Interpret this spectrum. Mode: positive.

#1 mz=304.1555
- dominant [over 40%]: 230.0815 [C13H12NO3+ (loss of C4H10O)]	286.1460 [C17H20NO3+ (loss of H2O)]	304.1583 [C17H22NO4+ precursor]
- intermediate [10 to 40%]: 86.0970 [C5H12N+]	115.0525	116.0695	117.0714	119.0701 [C5H11O3+]	130.0642	146.0939	186.0884	188.1457	192.1014 [C11H14NO2+]	231.0834	234.1494 [C14H20NO2+ (loss of C3H2O2)]	260.1779
- minor [up to 10%]: 120.0820 [C8H10N+]	129.0523	145.0568	145.0846	146.0761	155.0606	156.0870	157.0643 [C11H9O+]	158.1214	164.0870	167.0549	172.0737	174.0935	215.0867 [C17H11+ (loss of H11NO4)]	228.1009 [C14H14NO2+ (loss of C3H8O2)]	229.0854 [C14H13O3+ (loss of C3H9NO)]	241.1402	245.1411	256.1341 [C16H18NO2+ (loss of CH4O2)]	267.0992
Result: Likely formula C17H21NO4 ([M+H]+, ion C17H22NO4+). Confidence 0.84. Eluted at 186 s.
Structure candidates for C17H21NO4 [M+H]+, most likely first: 15% Cc1ccc2c(c1)C(O)(C1COC(C)(C)CC1=O)C(=O)N2C | 5% CCN1C(=O)C(O)(C2COC(C)(C)CC2=O)c2ccccc21 | 4% Hydromorphinol, CN1CCC23c4c5ccc(O)c4OC2C(O)CCC3(O)C1C5 | 76% not listed

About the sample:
Source: Escherichia coli
Mass spectrometer: maXis 4G
Preparation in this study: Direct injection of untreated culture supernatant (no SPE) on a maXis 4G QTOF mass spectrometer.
Method: direct injection, maXis 4G
Extract: untreated, no SPE
Material: culture supernatant
Setting: American Gut bloom isolates
Title: AMG Bloom Attack untreated supernatant
